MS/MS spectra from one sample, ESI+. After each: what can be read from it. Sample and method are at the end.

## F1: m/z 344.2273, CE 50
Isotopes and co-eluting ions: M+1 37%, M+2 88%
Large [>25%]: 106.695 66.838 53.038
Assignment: Best ion formula, uncertain: C14H34NO8+. A better scan would help confirm this. Much of the strong signal is not assigned to this ion. RT 369 s.

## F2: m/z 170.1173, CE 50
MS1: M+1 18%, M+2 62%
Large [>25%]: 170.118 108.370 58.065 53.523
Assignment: Likely formula C9H15NO2 ([M+H]+, ion C9H16NO2+). A better scan would help confirm this. RT 369 s.
Peak formulas, by exact mass: 58.065 C3H8N+; 170.118 C9H16NO2+ precursor
Structure candidates for C9H16NO2 [M]+, most likely first: COC(=O)C1=CCC[N+](C)(C)C1 (0.14); something else (0.86)

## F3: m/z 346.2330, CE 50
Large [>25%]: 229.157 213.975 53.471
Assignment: The ion is C16H32N3O5+. A better scan would help confirm this. Much of the strong signal is not assigned to this ion. RT 369 s.

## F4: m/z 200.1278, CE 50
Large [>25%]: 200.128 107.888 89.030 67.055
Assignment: The ion is C10H18NO3+. RT 369 s.

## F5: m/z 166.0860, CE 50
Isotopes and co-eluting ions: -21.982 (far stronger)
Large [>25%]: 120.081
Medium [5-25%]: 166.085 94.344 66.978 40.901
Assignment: Likely formula C9H11NO2 ([M+H]+, ion C9H12NO2+). A better scan would help confirm this. RT 369 s.
Peak formulas, by exact mass: 120.081 C8H10N+ (CH2O2 lost); 166.085 C9H12NO2+ precursor
Structure candidates for C9H11NO2 [M+H]+, most likely first: Phenylalanine, NC(Cc1ccccc1)C(=O)O (0.13); something else (0.87)

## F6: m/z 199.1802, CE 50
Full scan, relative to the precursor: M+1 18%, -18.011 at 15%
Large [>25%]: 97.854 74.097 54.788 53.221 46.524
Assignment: The ion is C11H23N2O+. A better scan would help confirm this. Much of the strong signal is not assigned to this ion. RT 369 s.

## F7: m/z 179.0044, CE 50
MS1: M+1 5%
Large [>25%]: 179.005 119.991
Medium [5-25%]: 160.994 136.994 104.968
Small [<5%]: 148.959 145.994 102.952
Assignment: Reads as inorganic or metal-containing ion. A better scan would help confirm this. RT 369 s.

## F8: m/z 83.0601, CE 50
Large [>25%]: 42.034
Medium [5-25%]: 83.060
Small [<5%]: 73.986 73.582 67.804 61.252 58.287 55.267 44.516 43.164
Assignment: The ion is C4H7N2+. A better scan would help confirm this. RT 369 s.
Peak formulas, by exact mass: 42.034 C2H4N+ (C2H3N lost); 83.060 C4H7N2+ precursor

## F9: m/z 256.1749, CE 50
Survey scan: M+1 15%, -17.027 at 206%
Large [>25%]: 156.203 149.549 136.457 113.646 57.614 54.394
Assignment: The ion is C10H26NO6+. Another ion of the same compound would help confirm this. Much of the strong signal is not assigned to this ion. RT 369 s.

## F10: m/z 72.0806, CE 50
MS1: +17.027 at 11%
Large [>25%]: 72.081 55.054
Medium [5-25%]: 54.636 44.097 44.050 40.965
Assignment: Likely formula C4H9N ([M+H]+, ion C4H10N+). RT 370 s.
Peak formulas, by exact mass: 44.050 C2H6N+ (C2H4 lost); 55.054 C4H7+ (NH3 lost); 72.081 C4H10N+ precursor
Structure candidates for C4H9N [M+H]+, most likely first: Pyrrolidine, C1CCNC1 (0.18); something else (0.82)

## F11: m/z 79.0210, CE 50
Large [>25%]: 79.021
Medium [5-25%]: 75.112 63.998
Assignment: Likely Dimethyl sulfoxide, C[S+](C)[O-] (C2H6OS, [M+H]+). Class: Sulfoxides. A better scan would help confirm this. RT 370 s.
Structure candidates for C2H6OS [M+H]+, most likely first: Dimethyl sulfoxide, C[S+](C)[O-] (0.83); 2-Mercaptoethanol, OCCS (0.03); something else (0.14)

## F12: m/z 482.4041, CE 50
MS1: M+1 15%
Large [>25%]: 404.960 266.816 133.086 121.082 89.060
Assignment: Likely formula C25H52O7 ([M+NH4]+, ion C25H56NO7+). A better scan would help confirm this. RT 370 s.
Structure candidates for C25H52O7 [M+NH4]+, most likely first: CCCCCCCCCCCCCOCCOCCOCCOCCOCCOCCO (0.23); CC(C)CCCCCCCCCCOCCOCCOCCOCCOCCOCCO (0.04); something else (0.73)

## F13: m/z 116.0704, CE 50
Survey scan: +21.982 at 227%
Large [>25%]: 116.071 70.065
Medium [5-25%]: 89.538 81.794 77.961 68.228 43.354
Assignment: Likely formula C5H9NO2 ([M+H]+, ion C5H10NO2+). A better scan would help confirm this. RT 370 s.
Peak formulas, by exact mass: 70.065 C4H8N+ (CH2O2 lost); 116.071 C5H10NO2+ precursor
Structure candidates for C5H9NO2 [M+H]+, most likely first: Proline, O=C(O)C1CCCN1 (0.33); something else (0.67)

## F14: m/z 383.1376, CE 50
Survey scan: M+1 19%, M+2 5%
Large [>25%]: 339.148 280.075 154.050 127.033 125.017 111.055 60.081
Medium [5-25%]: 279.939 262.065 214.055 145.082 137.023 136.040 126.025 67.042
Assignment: Likely formula C16H22N4O5S ([M+H]+, ion C16H23N4O5S+). Class: Lactams. RT 370 s.
Peak formulas, by exact mass: 60.081 C3H10N+; 111.055 C5H7N2O+; 125.017 C5H5N2S+; 126.025 C5H6N2S+•; 127.033 C5H7N2S+; 136.040 C7H6NO2+; 137.023 C7H5O3+; 154.050 C7H8NO3+; 214.055 C12H10N2S+•; 262.065 C14H14O3S+•; 280.075 C12H14N3O3S+; 339.148 C15H23N4O3S+ (CO2 lost)

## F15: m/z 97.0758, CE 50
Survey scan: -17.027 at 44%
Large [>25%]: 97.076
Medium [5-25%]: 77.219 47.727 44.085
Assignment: Best ion formula, uncertain: C5H9N2+. A better scan would help confirm this. RT 370 s.

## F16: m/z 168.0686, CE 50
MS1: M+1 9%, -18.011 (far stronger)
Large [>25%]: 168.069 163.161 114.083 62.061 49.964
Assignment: Best ion formula, uncertain: C5H14NO3S+. A better scan would help confirm this. RT 371 s.

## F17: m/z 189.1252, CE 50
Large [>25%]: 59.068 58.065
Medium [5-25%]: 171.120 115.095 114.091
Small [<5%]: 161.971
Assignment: Small ions: 58.065 C3H8N+. The spectrum may be mixed. RT 371 s.

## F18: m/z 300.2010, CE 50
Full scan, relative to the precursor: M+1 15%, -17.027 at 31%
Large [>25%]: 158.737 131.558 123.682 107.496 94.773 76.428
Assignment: Best ion formula, uncertain: C12H30NO7+. A better scan would help confirm this. Much of the strong signal is not assigned to this ion. RT 371 s.

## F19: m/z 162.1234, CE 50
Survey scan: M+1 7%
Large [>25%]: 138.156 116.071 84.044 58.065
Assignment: Best ion formula, uncertain: C6H16N3O2+. RT 372 s.
Peak formulas, by exact mass: 58.065 C3H8N+; 84.044 C4H6NO+ (C2H10N2O lost); 116.071 C5H10NO2+ (CH6N2 lost)
Structure candidates for C6H15N3O2 [M+H]+, most likely first: 2-amino-3-(3-aminopropylamino)propanoic acid, NCCCNCC(N)C(=O)O (0.04); NCCCNC(=O)OCCN (in silico) (0.03); 2-amino-4-(2-aminoethylamino)butanoic acid, NCCNCCC(N)C(=O)O (0.03); something else (0.90)

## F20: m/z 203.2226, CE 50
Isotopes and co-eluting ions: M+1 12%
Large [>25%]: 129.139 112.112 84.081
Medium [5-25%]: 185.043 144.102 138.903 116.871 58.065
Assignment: The ion is C10H27N4+. A better scan would help confirm this. Much of the strong signal is not assigned to this ion. RT 372 s.

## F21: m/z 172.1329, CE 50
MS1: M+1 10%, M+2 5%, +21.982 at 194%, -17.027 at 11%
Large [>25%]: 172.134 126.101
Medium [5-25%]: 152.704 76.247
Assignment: The ion is C9H18NO2+. A better scan would help confirm this. RT 372 s.

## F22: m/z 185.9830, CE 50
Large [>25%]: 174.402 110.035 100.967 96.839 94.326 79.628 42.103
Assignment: Reads as inorganic or metal-containing ion. A better scan would help confirm this. RT 372 s.

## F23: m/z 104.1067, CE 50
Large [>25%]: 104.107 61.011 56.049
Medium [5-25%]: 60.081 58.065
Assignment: The ion is C5H14NO+. The spectrum may be mixed. RT 372 s.
Peak formulas, by exact mass: 56.049 C3H6N+ (C2H8O lost); 58.065 C3H8N+ (C2H6O lost); 60.081 C3H10N+ (C2H4O lost); 104.107 C5H14NO+ precursor

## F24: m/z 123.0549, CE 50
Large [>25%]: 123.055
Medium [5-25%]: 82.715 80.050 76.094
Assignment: Likely formula C6H6N2O ([M+H]+, ion C6H7N2O+). A better scan would help confirm this. RT 372 s.
Peak formulas, by exact mass: 80.050 C5H6N+ (HNCO lost); 123.055 C6H7N2O+ precursor
Structure candidates for C6H6N2O [M+H]+, most likely first: Nicotinamide, NC(=O)c1cccnc1 (0.39); Isonicotinamide, NC(=O)c1ccncc1 (0.07); 4H-pyrrolo[1,2-e][1,2,5]oxadiazine, C1=NOc2cccn2C1 (0.04); something else (0.50)

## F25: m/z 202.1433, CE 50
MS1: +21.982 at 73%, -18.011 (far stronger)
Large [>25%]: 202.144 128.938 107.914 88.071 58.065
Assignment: Best ion formula, uncertain: C10H20NO3+. RT 373 s.

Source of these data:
Organism: Homo sapiens (uninfected)
MS platform: Thermo Orbitrap Exploris 240
Dose: 41 µM
Time: 8 h
Material: red blood cells
Health: uninfected
Sample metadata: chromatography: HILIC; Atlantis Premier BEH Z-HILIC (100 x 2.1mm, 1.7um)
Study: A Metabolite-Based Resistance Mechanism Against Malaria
